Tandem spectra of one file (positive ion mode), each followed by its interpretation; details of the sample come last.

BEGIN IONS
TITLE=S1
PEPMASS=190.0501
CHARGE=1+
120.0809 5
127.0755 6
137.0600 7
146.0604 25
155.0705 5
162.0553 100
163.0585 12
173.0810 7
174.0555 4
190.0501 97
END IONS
C10H8NO3+; most likely C10H7NO3 as [M+H]+. No structure assigned. A better scan would help confirm this. Estimated probability 0.91. RT 85 s.

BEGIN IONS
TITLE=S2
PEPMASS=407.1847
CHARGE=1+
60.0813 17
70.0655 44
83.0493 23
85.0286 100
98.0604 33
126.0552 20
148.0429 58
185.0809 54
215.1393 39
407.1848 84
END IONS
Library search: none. Tentative formulas, best first: C17H31N2O7S+ 0.49. Small ions: 98.0604 C5H8NO+, 85.0286 C4H5O2+, 70.0655 C4H8N+. Often a marker: 85.0286 (the acylcarnitine marker), 70.0655 (proline immonium); isomers are possible. RT 87 s.

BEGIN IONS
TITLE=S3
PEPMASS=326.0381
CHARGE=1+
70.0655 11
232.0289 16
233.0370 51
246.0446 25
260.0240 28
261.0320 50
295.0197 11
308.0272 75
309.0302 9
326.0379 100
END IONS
[M+H]+ of C11H11N5O3S2, probably Urothion, CSc1c(C(O)CO)sc2nc3nc(N)[nH]c(=O)c3nc12. Class: Pteridines and derivatives. Estimated probability 0.76. RT 88 s.
Ranked candidates for C11H11N5O3S2 [M+H]+: 0.76 Urothion, CSc1c(C(O)CO)sc2nc3nc(N)[nH]c(=O)c3nc12; 0.24 none of these

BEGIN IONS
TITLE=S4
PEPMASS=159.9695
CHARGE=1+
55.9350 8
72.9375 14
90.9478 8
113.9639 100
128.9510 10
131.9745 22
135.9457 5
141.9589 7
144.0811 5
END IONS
Likely inorganic or metal-containing ion. Estimated probability 0.80. RT 89 s.

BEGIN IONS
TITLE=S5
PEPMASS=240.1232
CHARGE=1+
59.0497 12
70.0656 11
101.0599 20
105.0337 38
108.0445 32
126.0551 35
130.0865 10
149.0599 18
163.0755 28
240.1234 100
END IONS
Ion formula probably C12H18NO4+. Estimated probability 0.74. RT 89 s.

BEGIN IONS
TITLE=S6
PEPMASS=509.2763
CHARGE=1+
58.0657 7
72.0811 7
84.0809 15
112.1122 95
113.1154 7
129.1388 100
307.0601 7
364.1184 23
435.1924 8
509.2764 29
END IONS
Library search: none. Tentative formulas, best first: C28H37N4O5+ 0.15. Small ions: 129.1388 C7H17N2+, 112.1122 C7H14N+, 84.0809 C5H10N+. Often a marker: 84.0809 (lysine or pipecolate immonium); isomers are possible. RT 91 s.

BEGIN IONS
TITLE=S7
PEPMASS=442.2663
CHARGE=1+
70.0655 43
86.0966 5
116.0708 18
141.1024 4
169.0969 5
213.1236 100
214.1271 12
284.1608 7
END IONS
Ion formula probably C20H36N5O6+. Estimated probability 0.72. RT 92 s.

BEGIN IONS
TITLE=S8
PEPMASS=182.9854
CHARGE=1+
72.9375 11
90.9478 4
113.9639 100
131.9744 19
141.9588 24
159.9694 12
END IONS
Likely inorganic or metal-containing ion. Estimated probability 0.80. RT 92 s.

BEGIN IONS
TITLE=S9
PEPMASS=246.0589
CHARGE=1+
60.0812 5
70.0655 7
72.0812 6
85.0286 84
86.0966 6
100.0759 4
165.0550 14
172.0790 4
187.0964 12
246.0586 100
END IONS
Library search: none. Tentative formulas, best first: C13H12NO2S+ 0.70. Small ions: 85.0286 C4H5O2+, 60.0812 C3H10N+. Often a marker: 85.0286 (the acylcarnitine marker); isomers are possible. RT 94 s.

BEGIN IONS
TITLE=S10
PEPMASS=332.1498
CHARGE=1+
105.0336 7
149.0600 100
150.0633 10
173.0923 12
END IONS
[M+NH4]+ of C18H18O5; probably Diethylene glycol dibenzoate, O=C(OCCOCCOC(=O)c1ccccc1)c1ccccc1 or a near isomer. Estimated probability 0.87. RT 95 s.
Ranked candidates for C18H18O5 [M+NH4]+: 0.48 Diethylene glycol dibenzoate, O=C(OCCOCCOC(=O)c1ccccc1)c1ccccc1; 0.52 none of these

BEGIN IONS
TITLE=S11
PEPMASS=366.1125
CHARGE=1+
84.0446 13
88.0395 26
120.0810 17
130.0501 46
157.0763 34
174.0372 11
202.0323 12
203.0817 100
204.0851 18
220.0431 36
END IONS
Ion formula probably C16H20N3O5S+. Estimated probability 0.66. RT 97 s.
Ranked candidates for C16H19N3O5S [M+H]+: 0.17 CC(=O)NC(CSC(c1c[nH]c2ccccc12)C(N)C(=O)O)C(=O)O (in silico); 0.83 none of these

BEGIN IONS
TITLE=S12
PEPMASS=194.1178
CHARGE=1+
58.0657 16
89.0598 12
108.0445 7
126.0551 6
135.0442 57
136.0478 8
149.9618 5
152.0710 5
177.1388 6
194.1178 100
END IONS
Ion formula probably C11H16NO2+. Estimated probability 0.66. RT 97 s.
Ranked candidates for C11H16NO2 [M]+: 0.36 (3-carboxyphenyl)methyl-trimethylazanium, C[N+](C)(C)Cc1cccc(C(=O)O)c1; 0.05 (4-carboxyphenyl)methyl-trimethylazanium, C[N+](C)(C)Cc1ccc(C(=O)O)cc1; 0.59 none of these

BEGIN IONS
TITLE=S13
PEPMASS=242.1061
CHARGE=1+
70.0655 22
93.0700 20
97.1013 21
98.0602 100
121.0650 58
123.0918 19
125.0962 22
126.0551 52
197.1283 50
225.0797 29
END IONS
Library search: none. Tentative formulas, best first: C8H20NO5S+ 0.41. Mass differences fit NH3 to 225.0797. Small ions: 125.0962 C8H13O+, 121.0650 C8H9O+, 98.0602 C5H8NO+. RT 97 s.

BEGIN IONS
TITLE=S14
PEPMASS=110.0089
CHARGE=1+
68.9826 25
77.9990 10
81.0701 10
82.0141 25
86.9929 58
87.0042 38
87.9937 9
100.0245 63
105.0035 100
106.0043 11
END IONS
Probably not a sample metabolite as such: magnesium adduct ion, MgC3H4NO2+. Estimated probability 0.79. RT 98 s.

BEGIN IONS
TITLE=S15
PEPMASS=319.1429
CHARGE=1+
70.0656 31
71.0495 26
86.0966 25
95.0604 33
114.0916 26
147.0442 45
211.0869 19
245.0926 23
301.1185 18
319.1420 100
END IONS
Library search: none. Formula: undetermined. Small ions: 114.0916 C6H12NO+, 95.0604 C5H7N2+, 70.0656 C4H8N+. Often a marker: 70.0656 (proline immonium); isomers are possible. RT 98 s.

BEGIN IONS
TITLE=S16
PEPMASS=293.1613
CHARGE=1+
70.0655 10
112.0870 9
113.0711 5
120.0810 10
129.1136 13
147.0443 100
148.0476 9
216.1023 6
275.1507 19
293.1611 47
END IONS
Tentatively N=C(N)NCC(O)CCNC(=O)C=Cc1ccc(O)cc1 or a related isomer (C14H20N4O3, [M+H]+). Estimated probability 0.51. RT 99 s.
Ranked candidates for C14H20N4O3 [M+H]+: 0.34 N=C(N)NCC(O)CCNC(=O)C=Cc1ccc(O)cc1; 0.16 NC(N)=NCCC(O)CNC(=O)C=Cc1ccc(O)cc1; 0.50 none of these

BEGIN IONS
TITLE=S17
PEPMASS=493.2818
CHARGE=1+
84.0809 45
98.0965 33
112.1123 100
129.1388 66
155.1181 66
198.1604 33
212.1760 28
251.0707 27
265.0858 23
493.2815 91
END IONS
Tentatively O=C1CC2NCCCNCCCCN(CCCN1)C(=O)C1c3c(cccc32)OC1c1ccc(O)cc1 or a related isomer (C28H36N4O4, [M+H]+). Estimated probability 0.51. RT 101 s.
Ranked candidates for C28H36N4O4 [M+H]+: 0.30 O=C1C2c3cc(ccc3OC2c2ccc(O)cc2)C2CC(O)=NCCCN1CCCCNCCCN2; 0.18 O=C1CC2NCCCNCCCCN(CCCN1)C(=O)C1c3c(cccc32)OC1c1ccc(O)cc1; 0.08 O=C1CC2NCCCNCCCCN(CCCN1)C(=O)C=Cc1ccc(O)c(c1)Oc1ccc2cc1; 0.44 none of these

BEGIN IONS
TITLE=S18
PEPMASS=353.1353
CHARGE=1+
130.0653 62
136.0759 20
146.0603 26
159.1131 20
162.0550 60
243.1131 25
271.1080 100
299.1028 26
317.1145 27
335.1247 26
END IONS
Ion formula probably C16H21N2O7+. A better scan would help confirm this. Estimated probability 0.60. RT 101 s.

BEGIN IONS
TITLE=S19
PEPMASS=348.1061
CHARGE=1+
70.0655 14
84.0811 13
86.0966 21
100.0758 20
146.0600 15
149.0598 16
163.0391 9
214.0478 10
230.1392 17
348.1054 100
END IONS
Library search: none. Tentative formulas, best first: C12H23KNO8+ 0.24. Small ions: 100.0758 C5H10NO+, 86.0966 C5H12N+, 70.0655 C4H8N+. Often a marker: 86.0966 (leucine or isoleucine immonium), 70.0655 (proline immonium); isomers are possible. RT 102 s.

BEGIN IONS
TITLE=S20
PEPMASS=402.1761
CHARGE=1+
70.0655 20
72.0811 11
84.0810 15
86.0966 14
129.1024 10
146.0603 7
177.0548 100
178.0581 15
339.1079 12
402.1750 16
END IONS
Ion formula C18H28NO9+; adduct and structure open. A better scan would help confirm this. Estimated probability 0.92. RT 102 s.

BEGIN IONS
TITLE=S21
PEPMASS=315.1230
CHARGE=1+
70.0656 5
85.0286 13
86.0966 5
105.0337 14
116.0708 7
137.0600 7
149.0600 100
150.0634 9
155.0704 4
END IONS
[M+H]+ of C18H18O5, probably Diethylene glycol dibenzoate, O=C(OCCOCCOC(=O)c1ccccc1)c1ccccc1. Estimated probability 0.81. RT 102 s.
Ranked candidates for C18H18O5 [M+H]+: 0.81 Diethylene glycol dibenzoate, O=C(OCCOCCOC(=O)c1ccccc1)c1ccccc1; 0.19 none of these

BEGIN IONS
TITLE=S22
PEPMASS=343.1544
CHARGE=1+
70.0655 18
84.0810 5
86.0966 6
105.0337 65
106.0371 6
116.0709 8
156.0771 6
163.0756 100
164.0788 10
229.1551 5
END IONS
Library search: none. Formula: undetermined. Small ions: 156.0771 C6H10N3O2+, 116.0709 C5H10NO2+, 70.0655 C4H8N+. Often a marker: 70.0655 (proline immonium); isomers are possible. RT 103 s.

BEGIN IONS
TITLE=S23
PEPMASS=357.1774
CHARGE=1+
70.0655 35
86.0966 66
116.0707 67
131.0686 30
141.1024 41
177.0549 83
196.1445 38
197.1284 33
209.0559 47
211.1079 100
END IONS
Ion formula probably C15H25N4O6+. This ion alone may not settle the call. Estimated probability 0.61. RT 103 s.

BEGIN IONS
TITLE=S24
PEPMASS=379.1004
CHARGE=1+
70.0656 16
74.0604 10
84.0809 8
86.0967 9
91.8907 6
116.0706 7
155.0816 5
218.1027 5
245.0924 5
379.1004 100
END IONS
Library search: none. Formula: undetermined. Small ions: 86.0967 C5H12N+, 74.0604 C3H8NO+, 70.0656 C4H8N+. Often a marker: 86.0967 (leucine or isoleucine immonium), 70.0656 (proline immonium); isomers are possible. RT 103 s.

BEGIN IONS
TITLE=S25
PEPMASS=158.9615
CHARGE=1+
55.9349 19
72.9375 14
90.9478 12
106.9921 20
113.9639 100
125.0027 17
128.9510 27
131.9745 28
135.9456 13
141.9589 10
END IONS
Likely inorganic or metal-containing ion. Estimated probability 0.80. RT 104 s.

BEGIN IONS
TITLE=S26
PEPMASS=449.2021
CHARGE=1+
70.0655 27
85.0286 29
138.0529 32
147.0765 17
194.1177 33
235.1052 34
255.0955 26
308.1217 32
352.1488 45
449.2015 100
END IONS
C19H30N4NaO7+; most likely C19H30N4O7 as [M+Na]+. No structure assigned. This ion alone may not settle the call. Estimated probability 0.72. RT 105 s.

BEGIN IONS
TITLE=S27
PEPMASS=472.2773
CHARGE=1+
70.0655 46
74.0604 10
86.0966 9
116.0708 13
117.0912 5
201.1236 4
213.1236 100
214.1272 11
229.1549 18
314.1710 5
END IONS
C21H38N5O7+; most likely C21H34N4O7 as [M+NH4]+. No structure assigned. Estimated probability 0.75. RT 105 s.

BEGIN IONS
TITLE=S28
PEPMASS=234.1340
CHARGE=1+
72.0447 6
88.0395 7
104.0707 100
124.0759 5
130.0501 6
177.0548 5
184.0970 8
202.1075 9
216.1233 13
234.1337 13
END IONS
Tentatively Methyl pantothenate, COC(=O)CCNC(=O)C(O)C(C)(C)CO (C10H19NO5, [M+H]+). Estimated probability 0.64. RT 105 s.
Ranked candidates for C10H19NO5 [M+H]+: 0.64 Methyl pantothenate, COC(=O)CCNC(=O)C(O)C(C)(C)CO; 0.36 none of these

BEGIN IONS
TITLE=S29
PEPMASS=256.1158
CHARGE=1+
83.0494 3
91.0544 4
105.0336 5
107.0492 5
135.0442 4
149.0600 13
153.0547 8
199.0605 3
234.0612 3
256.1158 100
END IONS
Tentatively Methyl pantothenate, COC(=O)CCNC(=O)C(O)C(C)(C)CO (C10H19NO5, [M+Na]+). This ion alone may not settle the call. Estimated probability 0.59. RT 106 s.

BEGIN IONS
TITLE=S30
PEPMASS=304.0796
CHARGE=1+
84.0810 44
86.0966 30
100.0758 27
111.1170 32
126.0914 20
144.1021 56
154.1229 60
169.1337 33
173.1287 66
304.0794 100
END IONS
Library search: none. Formula: undetermined. Small ions: 144.1021 C7H14NO2+, 86.0966 C5H12N+, 84.0810 C5H10N+. Often a marker: 86.0966 (leucine or isoleucine immonium), 84.0810 (lysine or pipecolate immonium); isomers are possible. RT 107 s.

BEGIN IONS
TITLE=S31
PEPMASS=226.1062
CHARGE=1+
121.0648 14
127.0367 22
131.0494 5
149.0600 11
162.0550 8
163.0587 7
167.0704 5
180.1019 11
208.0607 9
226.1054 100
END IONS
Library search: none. Formula: undetermined. Small ions: 121.0648 C8H9O+. RT 108 s.

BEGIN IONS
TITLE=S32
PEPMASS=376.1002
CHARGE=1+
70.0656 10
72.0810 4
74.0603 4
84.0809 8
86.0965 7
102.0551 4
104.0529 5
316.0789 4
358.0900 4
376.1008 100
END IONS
Ion formula probably C16H19NNaO8+. This ion alone may not settle the call. Estimated probability 0.64. RT 109 s.

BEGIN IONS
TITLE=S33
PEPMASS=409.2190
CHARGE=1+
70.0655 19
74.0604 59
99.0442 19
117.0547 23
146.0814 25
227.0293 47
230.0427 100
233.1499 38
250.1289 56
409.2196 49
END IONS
Ion formula probably C17H33N2O9+. Estimated probability 0.50. RT 109 s.

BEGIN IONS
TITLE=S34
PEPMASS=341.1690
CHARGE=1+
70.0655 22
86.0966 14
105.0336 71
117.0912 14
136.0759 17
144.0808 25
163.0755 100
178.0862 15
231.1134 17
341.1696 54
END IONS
C14H26N2NaO6+; most likely C14H26N2O6 as [M+Na]+. No structure assigned. This ion alone may not settle the call. Estimated probability 0.85. RT 111 s.

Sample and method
Source: Mus musculus
Mass spectrometer: Q Exactive
Study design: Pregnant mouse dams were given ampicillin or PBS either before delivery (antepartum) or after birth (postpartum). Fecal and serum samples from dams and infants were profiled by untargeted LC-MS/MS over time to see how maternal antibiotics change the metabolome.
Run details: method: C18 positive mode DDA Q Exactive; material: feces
Project: Maternal Infant Mouse Antibiotics
MassIVE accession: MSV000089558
